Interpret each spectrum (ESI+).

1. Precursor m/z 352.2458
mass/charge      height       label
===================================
   194.1152         100 C9H17NNaO2+
    94.0272          72 C3H5NNaO+
    81.0193          61    CH5O4+
   150.0891          50 C7H13NNaO+
   210.1104          27 C9H17NNaO3+
   108.0430          27 C4H7NNaO+
   136.0735          20 C6H11NNaO+
   122.0588          17 C5H9NNaO+
    95.0347           5   C2H7O4+
   192.1003           5 C9H15NNaO2+
What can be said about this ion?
Likely formula C18H35NO4 ([M+Na]+, ion C18H35NNaO4+). RT 10.9 min.
Chance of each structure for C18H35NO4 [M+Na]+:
  CCCCCCCCC1OOC(CCCCCCCC(N)=O)O1 (in silico) 0.19
  none of these 0.81

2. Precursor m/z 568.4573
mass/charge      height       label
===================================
   368.3523         100 C23H46NO2+
   185.0488          61
   311.2941          44 C20H39O2+
   203.0605          35
   123.1179          29    C9H15+
   523.2410          24
   217.1598          15  C15H21O+
   102.0920          12  C5H12NO+
   369.3578          11
   158.9646          10
    98.9760           8
   227.0603           8
   123.8512           7
   167.0388           7
   532.2610           6
   374.8240           6
   106.0014           6
   330.1037           6
   104.9601           6
Annotation?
Ion formula probably C33H62NO6+. RT 10.9 min.

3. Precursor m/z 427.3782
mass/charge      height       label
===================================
   111.0443         100   C6H7O2+
   101.0600          81   C5H9O2+
   129.0548          80   C6H9O3+
   147.0654          22  C6H11O4+
    85.1019           9    C6H13+
    96.0185           8
   169.0484           6
   269.1383           5
    83.0498           5    C5H7O+
   143.0715           5  C7H11O3+
   119.0867           5    C9H11+
    97.0269           4
What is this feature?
Likely formula C26H50O4 ([M+H]+, ion C26H51O4+). RT 10.9 min.
Chance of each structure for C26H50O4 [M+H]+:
  bis(8-methylnonyl) hexanedioate, CC(C)CCCCCCCOC(=O)CCCCC(=O)OCCCCCCCC(C)C 0.21
  didecyl hexanedioate, CCCCCCCCCCOC(=O)CCCCC(=O)OCCCCCCCCCC 0.08
  bis(5-methyl-2-propan-2-ylhexyl) hexanedioate, CC(C)CCC(COC(=O)CCCCC(=O)OCC(CCC(C)C)C(C)C)C(C)C 0.03
  none of these 0.68

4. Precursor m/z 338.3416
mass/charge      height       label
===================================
    97.1020         100    C7H13+
    95.0858          65    C7H11+
    83.0858          60    C6H11+
   135.1180          53   C10H15+
    81.0702          43     C6H9+
   107.0864          39    C8H11+
   121.1016          38    C9H13+
   100.0766          35  C5H10NO+
    93.0707          34     C7H9+
   109.1021          34    C8H13+
   111.0814          31   C7H11O+
    97.0657          30    C6H9O+
   111.1178          29    C8H15+
   338.3444          26 C22H44NO+ (precursor)
   114.0923          24  C6H12NO+
   149.1338          23   C11H17+
   123.1177          19    C9H15+
    79.0548          12     C6H7+
   321.2123          11
   163.1496          11
    85.1018           9    C6H13+
   296.3328           8  C20H42N+
Best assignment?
Likely formula C22H43NO ([M+H]+, ion C22H44NO+). RT 10.9 min.

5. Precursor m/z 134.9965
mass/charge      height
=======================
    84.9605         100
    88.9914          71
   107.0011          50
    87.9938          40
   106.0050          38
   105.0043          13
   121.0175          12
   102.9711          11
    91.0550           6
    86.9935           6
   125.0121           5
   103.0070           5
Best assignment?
Probably not a sample metabolite as such: calcium adduct ion, CaC2H7O4+. RT 10.9 min.

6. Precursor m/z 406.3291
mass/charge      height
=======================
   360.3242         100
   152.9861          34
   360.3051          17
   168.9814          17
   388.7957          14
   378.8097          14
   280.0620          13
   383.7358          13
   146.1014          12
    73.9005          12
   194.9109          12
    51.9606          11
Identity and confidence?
Ion formula probably C23H45NNaO3+. This scan alone may not settle the call. Some main peaks are unassigned, so the spectrum may be mixed. RT 10.9 min.

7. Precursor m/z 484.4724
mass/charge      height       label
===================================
   200.2010         100 C12H26NO+
   311.2946          89 C20H39O2+
   133.1013          61   C10H13+
   228.2325          29 C14H30NO+
   283.2633          25 C18H35O2+
   484.4727          22 C30H62NO3+ (precursor)
   121.0649          11    C8H9O+
    91.0544          10     C7H7+
    88.0759           9  C4H10NO+
   312.2978           8
   102.0916           7  C5H12NO+
    89.0600           6
   218.2115           5 C12H28NO2+
What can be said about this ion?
Ion formula probably C30H62NO3+. This scan alone may not settle the call. RT 10.9 min.

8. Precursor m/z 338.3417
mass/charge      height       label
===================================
    97.1020         100    C7H13+
    95.0864          77    C7H11+
   109.1022          69    C8H13+
    83.0858          63    C6H11+
    81.0706          52     C6H9+
   135.1171          51   C10H15+
    97.0656          46    C6H9O+
    93.0707          45     C7H9+
   107.0865          45    C8H11+
   121.1022          42    C9H13+
   100.0765          40  C5H10NO+
   111.0814          35   C7H11O+
   338.3440          33 C22H44NO+ (precursor)
   111.1178          32    C8H15+
   114.0923          32  C6H12NO+
   149.1333          28   C11H17+
   125.0970          25   C8H13O+
   123.1173          22    C9H15+
    86.0606          13   C4H8NO+
   202.1083          13
   128.1078          10  C7H14NO+
   139.1125           9   C9H15O+
What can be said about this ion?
Likely formula C22H43NO ([M+H]+, ion C22H44NO+). Class: Fatty Acyls. RT 11.0 min.

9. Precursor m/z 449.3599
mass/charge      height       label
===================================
   449.3603         100 C26H50NaO4+ (precursor)
   309.2034          34 C16H30NaO4+
   202.1082           6
   417.2643           4
   304.0631           3
   410.1898           3
   441.9333           3
   182.0695           3
   278.1284           3
    54.0189           3
   447.4557           3
Annotation?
Likely formula C26H50O4 ([M+Na]+, ion C26H50NaO4+). This scan alone may not settle the call. RT 11.0 min.
Chance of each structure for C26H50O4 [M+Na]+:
  bis(8-methylnonyl) hexanedioate, CC(C)CCCCCCCOC(=O)CCCCC(=O)OCCCCCCCC(C)C 0.12
  didecyl hexanedioate, CCCCCCCCCCOC(=O)CCCCC(=O)OCCCCCCCCCC 0.04
  bis(2-propylheptyl) hexanedioate, CCCCCC(CCC)COC(=O)CCCCC(=O)OCC(CCC)CCCCC 0.03
  none of these 0.81

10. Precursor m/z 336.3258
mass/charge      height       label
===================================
    95.0857         100    C7H11+
   109.1015          64    C8H13+
    81.0706          52     C6H9+
    97.1015          42    C7H13+
    83.0858          32    C6H11+
   121.1013          31    C9H13+
   123.1170          29    C9H15+
   107.0865          25    C8H11+
   133.1013          24   C10H13+
   135.1170          23   C10H15+
    93.0701          20     C7H9+
   119.0858          19    C9H11+
    91.0550          16     C7H7+
   100.0765          16  C5H10NO+
   105.0706          14     C8H9+
    97.0655          13    C6H9O+
   147.1181          13   C11H15+
    79.0550          12     C6H7+
   111.0813          12   C7H11O+
   114.0923          11  C6H12NO+
   161.1337          11   C12H17+
   111.1177          11    C8H15+
What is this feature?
Tentatively the lipid FA 22:2 amide (C22H41NO, [M+H]+). RT 11.1 min.

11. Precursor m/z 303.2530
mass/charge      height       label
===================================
    95.0858         100    C7H11+
    81.0706          31     C6H9+
   109.1021          30    C8H13+
    85.1015          30    C6H13+
   123.1178          17    C9H15+
    83.0862           4    C6H11+
    97.1019           4    C7H13+
Identity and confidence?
Probably MG 14:0, C17H34O4, as [M+H]+. RT 11.1 min.

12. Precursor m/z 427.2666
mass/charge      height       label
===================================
   111.0443         100   C6H7O2+
   129.0548          87   C6H9O3+
   101.0606          86   C5H9O2+
   169.0473          53 C6H10NaO4+
   156.0406          28
   147.0664          26  C6H11O4+
   269.1357          26 C12H22NaO5+
    97.0263          21 C3H6NaO2+
    96.0190          16
   113.0217          16 C3H6NaO3+
   225.1114          13
   202.1093          11
   139.0372           5 C5H8NaO3+
   123.1178           5    C9H15+
    85.1018           4    C6H13+
Identity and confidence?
Ion formula probably C21H40NaO7+. This scan alone may not settle the call. RT 11.1 min.

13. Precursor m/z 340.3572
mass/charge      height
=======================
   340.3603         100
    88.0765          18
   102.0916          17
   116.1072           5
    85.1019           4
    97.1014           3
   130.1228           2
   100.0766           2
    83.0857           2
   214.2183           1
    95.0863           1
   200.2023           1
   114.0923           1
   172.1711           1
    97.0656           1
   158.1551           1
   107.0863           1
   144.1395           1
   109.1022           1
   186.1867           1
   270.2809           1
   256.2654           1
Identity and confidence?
Low-mass fragments fit 130.1228 C7H16NO+, 116.1072 C6H14NO+, 102.0916 C5H12NO+, 97.1014 C7H13+, 95.0863 C7H11+, 83.0857 C6H11+. RT 11.1 min.

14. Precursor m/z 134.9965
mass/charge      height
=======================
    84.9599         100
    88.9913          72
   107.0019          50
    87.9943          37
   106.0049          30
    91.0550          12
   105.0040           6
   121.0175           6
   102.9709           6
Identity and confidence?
Probably not a sample metabolite as such: calcium adduct ion, CaC2H7O4+. RT 11.1 min.

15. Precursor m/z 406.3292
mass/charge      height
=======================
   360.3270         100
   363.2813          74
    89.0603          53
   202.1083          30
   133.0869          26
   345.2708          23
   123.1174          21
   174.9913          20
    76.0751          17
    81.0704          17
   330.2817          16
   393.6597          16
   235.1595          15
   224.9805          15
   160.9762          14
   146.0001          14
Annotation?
Ion formula probably C23H45NNaO3+. This scan alone may not settle the call. RT 11.1 min.

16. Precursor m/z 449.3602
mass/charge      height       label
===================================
   449.3608         100 C26H50NaO4+ (precursor)
   309.2045          28 C16H30NaO4+
   202.1088           7
    90.9774           4
    96.9028           3
   202.0236           3
    89.8836           3
   116.8826           3
   390.8004           3
   185.7860           3
    97.9121           3
Identity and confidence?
Likely formula C26H50O4 ([M+Na]+, ion C26H50NaO4+). Class: Fatty Acyls. This scan alone may not settle the call. RT 11.1 min.
Chance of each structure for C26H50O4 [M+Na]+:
  bis(8-methylnonyl) hexanedioate, CC(C)CCCCCCCOC(=O)CCCCC(=O)OCCCCCCCC(C)C 0.22
  bis(2-propylheptyl) hexanedioate, CCCCCC(CCC)COC(=O)CCCCC(=O)OCC(CCC)CCCCC 0.12
  bis(2-ethyloctyl) hexanedioate, CCCCCCC(CC)COC(=O)CCCCC(=O)OCC(CC)CCCCCC 0.04
  bis(5-methyl-2-propan-2-ylhexyl) hexanedioate, CC(C)CCC(COC(=O)CCCCC(=O)OCC(CCC(C)C)C(C)C)C(C)C 0.04
  none of these 0.58

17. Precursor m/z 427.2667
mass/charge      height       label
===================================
   169.0473         100 C6H10NaO4+
   156.0395          70
    97.0262          44 C3H6NaO2+
   269.1362          42 C12H22NaO5+
   113.0211          30 C3H6NaO3+
   225.1100          27 C10H18NaO4+
    96.0184          27
   129.0548          26   C6H9O3+
   101.0600          23   C5H9O2+
   147.0654          23  C6H11O4+
   139.0368          14 C5H8NaO3+
   183.0630          14 C7H12NaO4+
   111.0443          11   C6H7O2+
   211.0942           9 C9H16NaO4+
   197.0786           4 C8H14NaO4+
Which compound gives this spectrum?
Ion formula probably C21H40NaO7+. RT 11.1 min.

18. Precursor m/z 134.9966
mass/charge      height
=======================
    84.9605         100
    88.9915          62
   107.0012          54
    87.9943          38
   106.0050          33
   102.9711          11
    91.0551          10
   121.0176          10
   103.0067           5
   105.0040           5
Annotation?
Probably not a sample metabolite as such: calcium adduct ion, CaC2H7O4+. RT 11.2 min.

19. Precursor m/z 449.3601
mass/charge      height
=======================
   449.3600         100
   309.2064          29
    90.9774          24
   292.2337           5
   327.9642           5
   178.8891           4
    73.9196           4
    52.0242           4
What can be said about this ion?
Ion formula C26H50NaO4+; adduct and structure open. This scan alone may not settle the call. RT 11.2 min.

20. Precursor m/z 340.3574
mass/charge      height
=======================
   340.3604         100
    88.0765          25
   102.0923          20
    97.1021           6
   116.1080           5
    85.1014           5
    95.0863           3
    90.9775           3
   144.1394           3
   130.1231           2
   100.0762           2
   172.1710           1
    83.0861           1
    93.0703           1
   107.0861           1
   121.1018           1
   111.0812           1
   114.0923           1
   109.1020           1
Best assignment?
Low-mass fragments fit 130.1231 C7H16NO+, 121.1018 C9H13+, 107.0861 C8H11+, 100.0762 C5H10NO+, 93.0703 C7H9+, 85.1014 C6H13+, 83.0861 C6H11+. RT 11.2 min.

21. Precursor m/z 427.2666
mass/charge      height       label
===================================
   111.0442         100   C6H7O2+
   129.0548          91   C6H9O3+
   101.0600          86   C5H9O2+
   147.0654          29  C6H11O4+
   169.0473          28 C6H10NaO4+
   156.0405          16
    97.0266           7 C3H6NaO2+
    96.0189           7
    85.1018           6    C6H13+
   269.1377           6
    90.9773           5
What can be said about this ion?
Ion formula probably C21H40NaO7+. This scan alone may not settle the call. RT 11.2 min.

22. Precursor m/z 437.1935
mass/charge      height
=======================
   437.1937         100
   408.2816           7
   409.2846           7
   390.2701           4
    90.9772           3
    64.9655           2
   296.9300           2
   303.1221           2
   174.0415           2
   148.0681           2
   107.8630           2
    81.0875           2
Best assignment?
Ion formula probably C24H30NaO6+. RT 11.2 min.

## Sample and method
MS platform: Thermo Fusion
Sample metadata: material: metabolite standards; run type: standard
Title: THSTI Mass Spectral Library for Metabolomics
